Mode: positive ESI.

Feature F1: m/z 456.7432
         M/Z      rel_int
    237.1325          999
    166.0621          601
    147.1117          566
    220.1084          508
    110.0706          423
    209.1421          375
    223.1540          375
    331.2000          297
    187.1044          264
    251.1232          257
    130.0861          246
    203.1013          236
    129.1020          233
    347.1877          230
Small ions: 147.1117 C6H15N2O2+, 130.0861 C6H12NO2+, 129.1020 C6H13N2O+, 110.0706 C5H8N3+. Often a marker: 110.0706 (histidine immonium); isomers are possible. Retention 180 s.

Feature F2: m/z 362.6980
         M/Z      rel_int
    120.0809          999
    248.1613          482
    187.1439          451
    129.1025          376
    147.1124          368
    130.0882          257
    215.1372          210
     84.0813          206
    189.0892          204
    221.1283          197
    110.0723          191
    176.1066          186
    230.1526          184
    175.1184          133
Small ions: 147.1124 C6H15N2O2+, 129.1025 C6H13N2O+, 120.0809 C8H10N+. Often a marker: 120.0809 (phenylalanine immonium); isomers are possible. Retention 192 s.

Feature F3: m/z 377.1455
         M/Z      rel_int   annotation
    243.0875          999 C12H11N4O2+ (piece *n1c2nc(=O)[nH]c(=O)c-2nc2cc(C)c(C)cc21)
    172.0849          242
    216.0770          221 C11H10N3O2+
    244.0857          136  C16H10N3+
    198.0663          120  C11H8N3O+
    136.0752           85   C8H10NO+
    200.0812           83 C11H10N3O+
    217.0773           80
    120.0799           76    C8H10N+
    129.1027           63  C6H13N2O+
    199.0716           58
    377.1439           53 C17H21N4O6+ (precursor)
    175.1194           52
    171.0768           51 C7H11N2O3+
Likely Riboflavin, Cc1cc2nc3c(=O)[nH]c(=O)nc-3n(CC(O)C(O)C(O)CO)c2cc1C (C17H20N4O6, [M+H]+). Likely class: Pteridines and derivatives. Estimated probability 0.88. Retention 190 s.
Ranked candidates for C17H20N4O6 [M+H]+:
  Riboflavin, Cc1cc2nc3c(=O)[nH]c(=O)nc-3n(CC(O)C(O)C(O)CO)c2cc1C: 88%
  other: 12%

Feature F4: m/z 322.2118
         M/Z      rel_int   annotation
    151.1232          999   C9H15N2+
    235.1815          452
    322.2117          297 C17H28N3O3+ (precursor)
    278.2217          296 C16H28N3O+
    280.2021          271
    152.1266          156
    234.1972          105  C16H26O+•
    276.2060          103 C16H26N3O+
    150.1156          102  C9H14N2+•
    219.1862          102
    164.1320           82
    177.1370           70
     84.0846           67
    110.0728           55
Ion C17H28N3O3+, likely [M+H]+ of C17H27N3O3; structure open. This scan alone may not settle the call. Estimated probability 0.75. Retention 171 s.

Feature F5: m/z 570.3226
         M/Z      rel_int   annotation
    215.1389          999 C10H19N2O3+
    257.1246          186 C10H17N4O4+
    186.0862          140 C7H12N3O3+
    229.1277          130 C7H15N7O2+•
    328.1977          100 C14H26N5O4+
    183.1127           99 C9H15N2O2+
    285.1504           90 C7H21N6O6+
    254.1477           87
    136.0744           85   C8H10NO+
    157.0929           82
    173.0913           73 C7H13N2O3+
    212.1050           67
    169.1343           58
    221.1238           58 C7H17N4O4+
Ion C25H44N7O8+, likely [M+H]+ of C25H43N7O8; structure open. Estimated probability 0.70. Retention 175 s.

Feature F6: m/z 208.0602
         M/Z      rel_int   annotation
    116.0493          999     C8H6N+
    144.0448          624    C9H6NO+
    162.0535          558   C9H8NO2+
    134.0596          438    C8H8NO+
     89.0383          274      C7H5+
    117.0532          103
     92.0501           92     C6H6N+
    145.0490           75
    107.0472           75
    135.0623           69
    148.0364           68
    163.0574           64
     91.0542           57      C7H7+
    106.0663           55
Ion C10H10NO4+, likely [M+H]+ of C10H9NO4; structure open. This scan alone may not settle the call. Estimated probability 0.91. Retention 170 s.
Ranked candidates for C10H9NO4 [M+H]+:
  2-(6-hydroxy-2-oxo-1,3-dihydroindol-3-yl)acetic acid, O=C(O)CC1C(=O)Nc2cc(O)ccc21: 20%
  2-(5-hydroxy-2-oxo-1,3-dihydroindol-3-yl)acetic acid, O=C(O)CC1C(=O)Nc2ccc(O)cc21 (in silico): 9%
  2-(7-hydroxy-2-oxo-1,3-dihydroindol-3-yl)acetic acid, O=C(O)CC1C(=O)Nc2c(O)cccc21: 5%
  other: 66%

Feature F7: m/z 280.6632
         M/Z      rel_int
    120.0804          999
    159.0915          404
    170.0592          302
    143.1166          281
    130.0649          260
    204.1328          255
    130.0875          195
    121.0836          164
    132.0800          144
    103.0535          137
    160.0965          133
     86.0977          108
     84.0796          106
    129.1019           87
Unassigned. Retention 206 s.

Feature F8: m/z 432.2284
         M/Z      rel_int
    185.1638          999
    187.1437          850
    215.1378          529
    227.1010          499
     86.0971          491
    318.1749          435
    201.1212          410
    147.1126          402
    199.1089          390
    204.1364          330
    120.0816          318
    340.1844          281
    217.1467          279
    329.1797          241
Small ions: 147.1126 C6H15N2O2+. Retention 197 s.

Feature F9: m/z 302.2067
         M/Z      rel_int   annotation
     86.0967          999    C5H12N+
    110.0706          408    C5H8N3+
    157.1340          301  C8H17N2O+
     84.0809          245    C5H10N+
    130.0865           91  C6H12NO2+
     83.0597           87    C4H7N2+
    178.1373           87
    231.1685           82 C11H23N2O3+
    164.1248           75
    220.1248           68
    158.1395           66
    112.1112           60    C7H14N+
    166.0634           53
    141.1008           50  C7H13N2O+
Ion C14H28N3O4+, likely [M+H]+ of C14H27N3O4; structure open. Estimated probability 0.77. Retention 180 s.
Ranked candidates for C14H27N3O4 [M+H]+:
  Leu-Ala-Val, CC(C)CC(N)C(=O)NC(C)C(=O)NC(C(=O)O)C(C)C: 23%
  Ala-Ile-Val, CCC(C)C(NC(=O)C(C)N)C(=O)NC(C(=O)O)C(C)C: 7%
  Ile-Ala-Val, CCC(C)C(N)C(=O)NC(C)C(=O)NC(C(=O)O)C(C)C: 7%
  Ala-Leu-Val, CC(C)CC(NC(=O)C(C)N)C(=O)NC(C(=O)O)C(C)C: 7%
  other: 56%

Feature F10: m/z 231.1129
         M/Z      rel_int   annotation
    143.0729          999   C10H9N+•
    156.0780          274
    130.0676          194
    168.0811          162   C12H10N+
    167.0709          159
    158.0977          152
     91.0531          112      C7H7+
    144.0774           93
    154.0635           84
    157.0811           70
    159.1019           60
    127.0546           56     C10H7+
    131.0800           53
    144.0403           50
Tentatively Tetrahydroharman-3-carboxylic acid, CC1NC(C(=O)O)Cc2c1[nH]c1ccccc21 or a related isomer (C13H14N2O2, [M+H]+). Likely class: Harmala alkaloids. This scan alone may not settle the call. Estimated probability 0.63. Retention 178 s.
Ranked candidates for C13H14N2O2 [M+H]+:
  Tetrahydroharman-3-carboxylic acid, CC1NC(C(=O)O)Cc2c1[nH]c1ccccc21: 44%
  CC1c2c([nH]c3ccccc23)CNC1C(=O)O: 5%
  CC1NCC(C(=O)O)c2c1[nH]c1ccccc21: 4%
  other: 47%

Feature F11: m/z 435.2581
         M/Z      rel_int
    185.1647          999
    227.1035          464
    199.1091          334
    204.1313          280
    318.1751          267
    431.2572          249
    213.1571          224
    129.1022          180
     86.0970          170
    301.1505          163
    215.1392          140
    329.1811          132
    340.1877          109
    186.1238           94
Small ions: 129.1022 C6H13N2O+. Retention 199 s.

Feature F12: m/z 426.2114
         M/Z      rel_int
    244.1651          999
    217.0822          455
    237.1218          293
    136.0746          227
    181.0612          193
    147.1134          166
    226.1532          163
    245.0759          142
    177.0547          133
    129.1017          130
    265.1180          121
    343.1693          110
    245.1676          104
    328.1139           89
Small ions: 129.1017 C6H13N2O+. Retention 174 s.

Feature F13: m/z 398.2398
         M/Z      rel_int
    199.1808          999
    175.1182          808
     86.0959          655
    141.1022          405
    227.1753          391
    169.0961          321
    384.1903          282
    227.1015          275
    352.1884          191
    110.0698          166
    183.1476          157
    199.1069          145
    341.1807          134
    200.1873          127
Small ions: 141.1022 C7H13N2O+, 86.0959 C5H12N+. Often a marker: 86.0959 (leucine or isoleucine immonium); isomers are possible. Retention 182 s.

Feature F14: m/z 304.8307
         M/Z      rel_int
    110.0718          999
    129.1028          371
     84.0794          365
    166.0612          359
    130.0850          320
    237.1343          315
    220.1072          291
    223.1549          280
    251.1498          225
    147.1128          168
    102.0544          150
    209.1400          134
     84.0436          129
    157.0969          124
Small ions: 102.0544 C4H8NO2+, 84.0436 C4H6NO+. Retention 184 s.

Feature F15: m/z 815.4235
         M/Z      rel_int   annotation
    357.1745          999
    470.2584          888
    815.4220          787 C34H59N10O13+ (precursor)
    541.2944          781
    442.2288          701
    371.1899          661
    726.3758          614 C31H52N9O11+
    286.1382          503 C12H20N3O5+
    655.3370          336
    638.3120          313 C28H44N7O10+
    258.1071          310 C10H16N3O5+
    709.3434          268 C26H49N10O13+
    358.1765          268
    428.2115          238
Best ion formula, uncertain: C34H59N10O13+. Estimated probability 0.69. Retention 189 s.

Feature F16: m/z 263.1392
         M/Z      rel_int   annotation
    145.0287          999    C9H5O2+
    117.0326          546     C8H5O+
    120.0805          479    C8H10N+
    177.0543          433   C10H9O3+
    103.0544          263      C8H7+
    149.0600          211    C9H9O2+
     84.0814          210    C5H10N+
    170.0610          209
    142.0634          175
    134.0350          147   C8H6O2+•
    110.0716          143
     93.0700          112      C7H9+
    130.0659          108
    105.0345          104
Ion C14H19N2O3+, likely [M+H]+ of C14H18N2O3; structure open. Likely class: Cinnamic acids and derivatives. Estimated probability 0.87. Retention 176 s.
Ranked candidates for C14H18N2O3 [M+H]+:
  COc1cc(C=CC(=O)N2CCNCC2)ccc1O: 33%
  other: 67%

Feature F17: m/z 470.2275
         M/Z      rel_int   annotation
    163.0383          999 C9H7O3+ caffeoyl acylium
    220.0962          910 C12H14NO3+ (piece *CCCNC(=O)C=Cc1ccc(O)c(O)c1)
    308.1963          268 C16H26N3O3+
    129.1019          267  C6H13N2O+
     86.0988          164
    229.1460          162 C15H19NO+•
    251.1027          162 C12H15N2O4+
    221.0935          157 C14H11N3+•
    291.1699          153 C16H23N2O3+
    237.1258          151   C17H17O+
    136.0770          135
    110.0684          128
    120.0818          108
    130.0845           82
Likely Di-caffeoyl-spermidine, O=C(C=Cc1ccc(O)c(O)c1)NCCCCNCCCNC(=O)C=Cc1ccc(O)c(O)c1 (C25H31N3O6, [M+H]+). Estimated probability 0.78. Retention 204 s.
Ranked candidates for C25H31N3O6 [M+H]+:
  Di-caffeoyl-spermidine, O=C(C=Cc1ccc(O)c(O)c1)NCCCCNCCCNC(=O)C=Cc1ccc(O)c(O)c1: 78%
  NCCCCN(CCCNC(=O)C=Cc1ccc(O)c(O)c1)C(=O)C=Cc1ccc(O)c(O)c1: 7%
  NCCCCNCCCN(C(=O)C=Cc1ccc(O)c(O)c1)C(=O)C=Cc1ccc(O)c(O)c1: 6%
  NCCCN(CCCCNC(=O)C=Cc1ccc(O)c(O)c1)C(=O)C=Cc1ccc(O)c(O)c1: 5%
  other: 4%

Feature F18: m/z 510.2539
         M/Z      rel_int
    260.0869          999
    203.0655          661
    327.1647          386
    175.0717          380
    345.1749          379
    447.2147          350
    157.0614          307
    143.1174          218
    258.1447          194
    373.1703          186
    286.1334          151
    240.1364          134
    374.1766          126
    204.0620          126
Small ions: 143.1174 C7H15N2O+. Retention 185 s.

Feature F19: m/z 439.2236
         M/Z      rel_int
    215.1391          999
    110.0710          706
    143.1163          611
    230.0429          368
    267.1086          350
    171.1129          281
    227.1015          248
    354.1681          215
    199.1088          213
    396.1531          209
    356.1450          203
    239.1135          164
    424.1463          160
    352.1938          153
Small ions: 110.0710 C5H8N3+. Often a marker: 110.0710 (histidine immonium); isomers are possible. Retention 169 s.

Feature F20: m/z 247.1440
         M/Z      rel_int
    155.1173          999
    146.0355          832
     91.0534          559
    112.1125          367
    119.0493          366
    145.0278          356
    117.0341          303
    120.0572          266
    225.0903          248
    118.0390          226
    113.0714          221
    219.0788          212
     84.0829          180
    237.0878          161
Candidate ion formulas, none certain: C14H19N2O2+ (55% of fragment height). If C14H19N2O2+: main product ions: 155.1173 C8H15N2O+, 145.0278 C9H5O2+, 119.0493 C8H7O+, 113.0714 C5H9N2O+, 112.1125 C7H14N+, 91.0534 C7H7+. Retention 201 s.

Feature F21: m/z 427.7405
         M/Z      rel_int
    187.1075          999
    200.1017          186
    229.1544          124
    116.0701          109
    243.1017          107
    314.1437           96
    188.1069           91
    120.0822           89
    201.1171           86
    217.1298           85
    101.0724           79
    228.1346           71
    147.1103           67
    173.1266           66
Small ions: 116.0701 C5H10NO2+. Retention 207 s.

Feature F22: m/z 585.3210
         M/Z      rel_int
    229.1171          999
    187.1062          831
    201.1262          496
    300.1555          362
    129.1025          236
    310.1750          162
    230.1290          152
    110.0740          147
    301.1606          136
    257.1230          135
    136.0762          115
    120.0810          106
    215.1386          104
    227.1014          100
Small ions: 129.1025 C6H13N2O+, 120.0810 C8H10N+. Retention 196 s.

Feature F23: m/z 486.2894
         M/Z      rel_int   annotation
    215.1387          999 C10H19N2O3+
    302.1682          350
    185.1267          182
    185.0938          182 C11H11N3+•
    311.1380          135
    373.2046          106
    120.0792          102
    255.1483           92 C16H19N2O+
    216.1403           88
    486.2886           81 C22H40N5O7+ (precursor)
    258.1127           77 C15H16NO3+
    284.1588           72 C13H22N3O4+
    146.0636           71
    238.1145           70 C6H16N5O5+
Ion C22H40N5O7+, likely [M+H]+ of C22H39N5O7; structure open. This scan alone may not settle the call. Estimated probability 0.72. Retention 185 s.

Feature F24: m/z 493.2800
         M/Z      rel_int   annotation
    265.0858          999  C17H13O3+
    493.2814          562 C28H37N4O4+ (precursor)
    251.0709          347
    155.1178          322  C8H15N2O+
    229.2020          249 C11H25N4O+
    266.0906          207
    119.0503          142
    212.1756          105 C11H22N3O+
    214.1918          104
    464.2559          104
    120.0574           94
    322.1451           88
    129.1391           76   C7H17N2+
    450.2399           74
Tentatively O=C1C2c3cc(ccc3OC2c2ccc(O)cc2)C2CC(O)=NCCCN1CCCCNCCCN2 or a related isomer (C28H36N4O4, [M+H]+). Estimated probability 0.51. Retention 201 s.
Ranked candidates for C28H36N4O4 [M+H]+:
  O=C1C2c3cc(ccc3OC2c2ccc(O)cc2)C2CC(O)=NCCCN1CCCCNCCCN2: 35%
  O=C1CC2NCCCNCCCCN(CCCN1)C(=O)C=Cc1ccc(O)c(c1)Oc1ccc2cc1: 12%
  O=C1CC2NCCCNCCCCN(CCCN1)C(=O)C1c3c(cccc32)OC1c1ccc(O)cc1: 11%
  O=C1CC2NCCCCNCCCN(CCCN1)C(=O)C1c3cc2ccc3OC1c1ccc(O)cc1: 6%
  other: 36%

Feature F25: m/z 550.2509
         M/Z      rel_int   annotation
    187.1084          999
    235.1073          601 C12H15N2O3+
    188.1097          243
    236.1044          169
    120.0799          159    C8H10N+
    263.1041          134 C16H13N3O+•
    199.1079          128 C9H15N2O3+
    175.0844          116   C8H9N5+•
    318.1591           92
    201.0841           89
    187.0767           81
    177.0629           80
    136.0750           78   C8H10NO+
    183.1074           78 C4H15N4O4+
Ion C25H36N5O9+, likely [M+H]+ of C25H35N5O9; structure open. Estimated probability 0.90. Retention 181 s.
Ranked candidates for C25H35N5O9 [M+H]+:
  CC(NC(=O)C1CCCN1C(=O)C(NC(=O)C(Cc1ccccc1)NC(=O)C(N)CC(=O)O)C(C)O)C(=O)O (in silico): 21%
  other: 79%

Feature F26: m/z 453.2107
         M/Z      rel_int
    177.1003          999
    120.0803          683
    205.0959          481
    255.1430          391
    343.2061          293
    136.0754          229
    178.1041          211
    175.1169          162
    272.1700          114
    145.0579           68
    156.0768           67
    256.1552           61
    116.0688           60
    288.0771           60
Best ion formula, uncertain: C24H29N4O5+. This scan alone may not settle the call. Retention 174 s.

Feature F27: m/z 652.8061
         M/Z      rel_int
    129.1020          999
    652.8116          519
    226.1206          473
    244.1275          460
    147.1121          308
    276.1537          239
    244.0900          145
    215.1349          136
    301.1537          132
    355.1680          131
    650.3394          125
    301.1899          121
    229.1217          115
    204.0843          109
Small ions: 147.1121 C6H15N2O2+, 129.1020 C6H13N2O+. Retention 195 s.

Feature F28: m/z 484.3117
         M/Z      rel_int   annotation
    169.0967          999 C8H13N2O2+
    211.1433          645 C11H19N2O2+
    282.1810          338 C14H24N3O3+
    203.1411          250 C12H17N3+•
    183.1474          248
    141.1029          248
    170.0989          149
    157.1320          128
     86.0964          114    C5H12N+
    371.2306          103
    129.1017          101  C6H13N2O+
    110.0714           97    C5H8N3+
    283.1782           95
    212.1476           88
Ion C23H42N5O6+, likely [M+H]+ of C23H41N5O6; structure open. Likely class: Polypeptides. This scan alone may not settle the call. Estimated probability 0.89. Retention 207 s.

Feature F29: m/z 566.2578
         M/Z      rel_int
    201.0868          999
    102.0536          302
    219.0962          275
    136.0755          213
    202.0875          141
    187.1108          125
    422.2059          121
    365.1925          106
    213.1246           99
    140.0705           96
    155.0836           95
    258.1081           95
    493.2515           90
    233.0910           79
Small ions: 140.0705 C7H10NO2+, 136.0755 C8H10NO+. Often a marker: 136.0755 (tyrosine immonium); isomers are possible. Retention 179 s.

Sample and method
Organism or sample type: Mus musculus
MS platform: maXis
Sample metadata: treatment: gavage of Taurocholic acid; background: antibiotic treated (ampicillin, vancomycin, neomycin, metronidazole); health: healthy; material: colon; method: C18 reverse phase, ESI positive, maXis Impact HD; extract: methanol-water (7:3)
Data set: Antibiotic Mice All Tissue
